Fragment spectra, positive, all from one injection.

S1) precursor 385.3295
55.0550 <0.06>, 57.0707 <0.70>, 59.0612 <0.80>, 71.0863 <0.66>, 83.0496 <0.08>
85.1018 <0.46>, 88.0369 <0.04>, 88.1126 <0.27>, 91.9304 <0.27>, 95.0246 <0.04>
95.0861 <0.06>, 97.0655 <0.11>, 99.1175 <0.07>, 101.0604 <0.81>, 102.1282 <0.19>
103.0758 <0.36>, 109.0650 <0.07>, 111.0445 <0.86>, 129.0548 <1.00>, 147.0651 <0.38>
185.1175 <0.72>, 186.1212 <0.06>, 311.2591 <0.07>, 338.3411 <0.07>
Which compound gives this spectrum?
Ion C23H45O4+, likely [M+H]+ of C23H44O4; structure open. Class: Fatty Acyls. It comes off at 1101 s.
Possible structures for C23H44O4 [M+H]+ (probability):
- CCCCCCCCCCCCCOC(=O)CCCCC(=O)OCC(C)C (in silico) (0.08)
- CCCCCCCCCCCCCOC(=O)CCCCC(=O)OCCCC (in silico) (0.03)
- not listed (0.89)

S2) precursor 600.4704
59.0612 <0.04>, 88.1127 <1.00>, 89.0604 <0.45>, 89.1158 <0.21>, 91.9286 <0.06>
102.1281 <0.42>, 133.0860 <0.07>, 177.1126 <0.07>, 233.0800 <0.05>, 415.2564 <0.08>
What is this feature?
Ion formula probably C30H66NO10+. This spectrum alone may not be enough to confirm it. It comes off at 1101 s.

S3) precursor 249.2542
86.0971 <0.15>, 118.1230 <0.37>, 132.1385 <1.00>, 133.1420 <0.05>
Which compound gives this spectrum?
Small ions: 132.1385 C7H18NO+, 118.1230 C6H16NO+. No confident formula. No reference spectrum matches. It comes off at 1103 s.

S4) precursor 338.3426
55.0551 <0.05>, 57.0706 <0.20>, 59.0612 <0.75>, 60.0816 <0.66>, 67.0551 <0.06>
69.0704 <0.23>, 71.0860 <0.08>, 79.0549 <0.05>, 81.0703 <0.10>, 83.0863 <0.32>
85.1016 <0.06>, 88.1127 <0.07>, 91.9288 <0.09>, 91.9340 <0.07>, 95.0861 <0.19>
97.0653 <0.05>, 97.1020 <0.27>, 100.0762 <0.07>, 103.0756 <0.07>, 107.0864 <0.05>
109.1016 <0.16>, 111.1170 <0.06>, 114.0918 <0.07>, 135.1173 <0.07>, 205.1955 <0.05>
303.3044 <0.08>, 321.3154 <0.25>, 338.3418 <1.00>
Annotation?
Ion C22H44NO+, likely [M+H]+ of C22H43NO; structure open. It comes off at 1104 s.

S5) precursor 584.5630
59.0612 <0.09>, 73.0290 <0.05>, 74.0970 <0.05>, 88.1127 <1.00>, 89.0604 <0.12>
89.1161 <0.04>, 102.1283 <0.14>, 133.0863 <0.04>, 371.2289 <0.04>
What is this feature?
Small ions: 102.1283 C6H16N+, 89.0604 C4H9O2+, 88.1127 C5H14N+. Candidate ion formulas, none certain: C36H74NO4+ (69% of fragment height). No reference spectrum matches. It comes off at 1105 s.

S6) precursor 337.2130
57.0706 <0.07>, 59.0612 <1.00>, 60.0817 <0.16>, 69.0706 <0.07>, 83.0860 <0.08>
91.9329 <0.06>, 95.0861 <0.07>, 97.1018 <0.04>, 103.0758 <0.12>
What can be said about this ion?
Small ions: 83.0860 C6H11+, 60.0817 C3H10N+, 59.0612 C2H7N2+. Candidate ion formulas, none certain: C18H29N2O4+ (88% of fragment height); C19H25N6+ (77% of fragment height). If right, neutral C18H28N2O4, [M+H]+. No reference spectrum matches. It comes off at 1105 s.

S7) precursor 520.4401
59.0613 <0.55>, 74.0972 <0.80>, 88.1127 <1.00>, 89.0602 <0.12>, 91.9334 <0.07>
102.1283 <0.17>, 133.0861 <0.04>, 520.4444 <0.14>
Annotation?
Small ions: 88.1127 C5H14N+, 74.0972 C4H12N+, 59.0613 C2H7N2+. No confident formula. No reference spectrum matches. It comes off at 1105 s.

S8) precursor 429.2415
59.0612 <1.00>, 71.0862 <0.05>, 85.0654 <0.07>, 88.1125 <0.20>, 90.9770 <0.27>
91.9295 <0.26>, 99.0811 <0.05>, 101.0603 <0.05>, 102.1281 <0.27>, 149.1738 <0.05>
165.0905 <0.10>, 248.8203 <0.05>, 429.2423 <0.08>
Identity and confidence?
Small ions: 102.1281 C6H16N+, 88.1125 C5H14N+, 59.0612 C2H7N2+. No confident formula. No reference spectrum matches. It comes off at 1106 s.

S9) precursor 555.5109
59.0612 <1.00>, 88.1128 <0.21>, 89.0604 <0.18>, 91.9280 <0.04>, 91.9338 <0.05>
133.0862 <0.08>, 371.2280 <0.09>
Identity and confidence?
Small ions: 89.0604 C4H9O2+, 88.1128 C5H14N+, 59.0612 C2H7N2+. Candidate ion formulas, none certain: C33H67N2O4+ (73% of fragment height). If right, neutral C33H66N2O4, [M+H]+. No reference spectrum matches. It comes off at 1106 s.

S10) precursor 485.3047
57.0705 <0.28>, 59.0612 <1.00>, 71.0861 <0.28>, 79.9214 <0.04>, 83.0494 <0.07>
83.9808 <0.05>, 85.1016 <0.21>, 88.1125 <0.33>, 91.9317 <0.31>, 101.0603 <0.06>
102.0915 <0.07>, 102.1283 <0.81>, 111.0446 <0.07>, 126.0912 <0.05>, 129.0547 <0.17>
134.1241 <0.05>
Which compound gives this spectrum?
Small ions: 102.1283 C6H16N+, 88.1125 C5H14N+, 59.0612 C2H7N2+. Candidate ion formulas, none certain: C25H45N2O5S+ (82% of fragment height). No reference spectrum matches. It comes off at 1106 s.

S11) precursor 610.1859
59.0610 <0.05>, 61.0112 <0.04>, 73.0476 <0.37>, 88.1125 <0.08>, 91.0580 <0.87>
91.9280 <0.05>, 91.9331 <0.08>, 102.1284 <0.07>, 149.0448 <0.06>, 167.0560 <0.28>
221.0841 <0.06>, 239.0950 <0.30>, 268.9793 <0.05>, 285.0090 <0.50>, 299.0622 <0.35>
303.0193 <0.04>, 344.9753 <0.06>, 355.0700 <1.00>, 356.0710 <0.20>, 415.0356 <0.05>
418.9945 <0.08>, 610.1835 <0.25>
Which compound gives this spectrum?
Reads as siloxane background ion. It comes off at 1109 s.

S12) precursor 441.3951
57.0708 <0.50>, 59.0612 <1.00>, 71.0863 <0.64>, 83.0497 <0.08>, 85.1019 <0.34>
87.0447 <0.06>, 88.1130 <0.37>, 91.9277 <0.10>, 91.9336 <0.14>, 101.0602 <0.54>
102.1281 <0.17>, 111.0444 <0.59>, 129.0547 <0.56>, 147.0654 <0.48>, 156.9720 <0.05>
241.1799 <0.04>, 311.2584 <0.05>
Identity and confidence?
Ion C27H53O4+, likely [M+H]+ of C27H52O4; structure open. Class: Fatty Acyls. It comes off at 1109 s.
Possible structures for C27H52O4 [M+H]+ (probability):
- CCCCCCCCCCCCCOC(=O)CCCCC(=O)OCCCCCCCC (in silico) (0.14)
- not listed (0.86)

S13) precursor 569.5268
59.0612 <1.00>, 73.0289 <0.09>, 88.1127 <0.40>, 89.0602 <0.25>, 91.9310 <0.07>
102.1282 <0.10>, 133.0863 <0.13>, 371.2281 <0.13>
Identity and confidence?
Small ions: 89.0602 C4H9O2+, 88.1127 C5H14N+, 59.0612 C2H7N2+. No confident formula. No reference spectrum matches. It comes off at 1109 s.

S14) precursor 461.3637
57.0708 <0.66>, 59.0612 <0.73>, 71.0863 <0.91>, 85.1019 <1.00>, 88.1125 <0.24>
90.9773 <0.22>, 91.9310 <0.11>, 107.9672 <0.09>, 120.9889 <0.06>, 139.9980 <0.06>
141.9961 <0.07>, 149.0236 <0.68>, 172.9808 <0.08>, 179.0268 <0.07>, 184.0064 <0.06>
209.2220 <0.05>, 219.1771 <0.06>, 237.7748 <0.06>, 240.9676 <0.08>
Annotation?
[M+H]+ of C29H48O4; a weak lead is 2-O-(8-methylnonyl) 1-O-undecyl benzene-1,2-dicarboxylate, CCCCCCCCCCCOC(=O)c1ccccc1C(=O)OCCCCCCCC(C)C or something close to it. This scan alone may not settle the call. It comes off at 1109 s.

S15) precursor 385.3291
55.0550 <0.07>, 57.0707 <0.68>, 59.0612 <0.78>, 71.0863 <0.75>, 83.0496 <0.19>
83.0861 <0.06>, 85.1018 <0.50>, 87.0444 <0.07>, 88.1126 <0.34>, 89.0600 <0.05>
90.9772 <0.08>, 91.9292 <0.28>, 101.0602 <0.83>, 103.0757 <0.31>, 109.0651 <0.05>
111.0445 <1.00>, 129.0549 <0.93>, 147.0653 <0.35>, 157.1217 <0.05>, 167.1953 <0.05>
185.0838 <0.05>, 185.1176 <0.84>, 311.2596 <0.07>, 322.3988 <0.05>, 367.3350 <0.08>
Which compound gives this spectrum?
Ion C23H45O4+, likely [M+H]+ of C23H44O4; structure open. Class: Fatty Acyls. It comes off at 1110 s.
Possible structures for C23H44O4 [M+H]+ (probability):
- CCCCCCCCCCCCCOC(=O)CCCCC(=O)OCC(C)C (in silico) (0.08)
- CCCCCCCCCCCCCOC(=O)CCCCC(=O)OCCCC (in silico) (0.03)
- not listed (0.89)

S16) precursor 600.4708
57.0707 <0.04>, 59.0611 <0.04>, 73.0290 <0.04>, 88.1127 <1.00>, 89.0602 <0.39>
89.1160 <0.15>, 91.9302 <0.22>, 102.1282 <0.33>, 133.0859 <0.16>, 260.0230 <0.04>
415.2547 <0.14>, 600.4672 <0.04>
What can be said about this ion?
Small ions: 102.1282 C6H16N+, 89.0602 C4H9O2+, 88.1127 C5H14N+. No confident formula. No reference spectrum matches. It comes off at 1111 s.

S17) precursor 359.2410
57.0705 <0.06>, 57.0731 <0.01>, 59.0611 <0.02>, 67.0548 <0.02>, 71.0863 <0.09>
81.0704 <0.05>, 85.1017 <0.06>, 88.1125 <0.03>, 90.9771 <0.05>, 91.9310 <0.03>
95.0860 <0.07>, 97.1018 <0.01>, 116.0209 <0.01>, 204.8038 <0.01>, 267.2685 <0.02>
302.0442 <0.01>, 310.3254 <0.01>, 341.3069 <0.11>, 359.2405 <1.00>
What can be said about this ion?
Ion C17H36NaO6+, likely [M+Na]+ of C17H36O6; structure open. Class: Organooxygen compounds. This ion alone may not settle the call. It comes off at 1112 s.

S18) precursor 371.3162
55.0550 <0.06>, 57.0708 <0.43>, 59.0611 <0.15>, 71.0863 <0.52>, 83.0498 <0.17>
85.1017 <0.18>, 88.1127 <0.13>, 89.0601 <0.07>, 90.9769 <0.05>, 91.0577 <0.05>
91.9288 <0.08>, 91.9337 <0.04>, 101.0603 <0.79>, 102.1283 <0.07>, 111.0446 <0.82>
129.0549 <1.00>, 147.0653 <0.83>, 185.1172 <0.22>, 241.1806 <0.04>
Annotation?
Likely Di(2-ethylhexyl) adipate, CCCCC(CC)COC(=O)CCCCC(=O)OCC(CC)CCCC or a close isomer (C22H42O4, [M+H]+). Class: Fatty Acyls. It comes off at 1112 s.
Possible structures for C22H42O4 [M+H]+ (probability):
- Di(2-ethylhexyl) adipate, CCCCC(CC)COC(=O)CCCCC(=O)OCC(CC)CCCC (0.43)
- not listed (0.57)

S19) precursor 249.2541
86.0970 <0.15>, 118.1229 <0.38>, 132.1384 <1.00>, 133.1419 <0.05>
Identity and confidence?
Small ions: 132.1384 C7H18NO+, 118.1229 C6H16NO+. No confident formula. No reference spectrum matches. It comes off at 1113 s.

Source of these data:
Organism: Homo sapiens
Acquired on: Q-Exactive
Preparation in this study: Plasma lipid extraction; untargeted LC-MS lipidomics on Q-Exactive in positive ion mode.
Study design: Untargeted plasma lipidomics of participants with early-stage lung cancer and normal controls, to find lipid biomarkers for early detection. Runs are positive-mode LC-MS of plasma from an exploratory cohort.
Material: plasma
Clinical group: normal control
Method: positive mode LC-MS, Q-Exactive
Dataset: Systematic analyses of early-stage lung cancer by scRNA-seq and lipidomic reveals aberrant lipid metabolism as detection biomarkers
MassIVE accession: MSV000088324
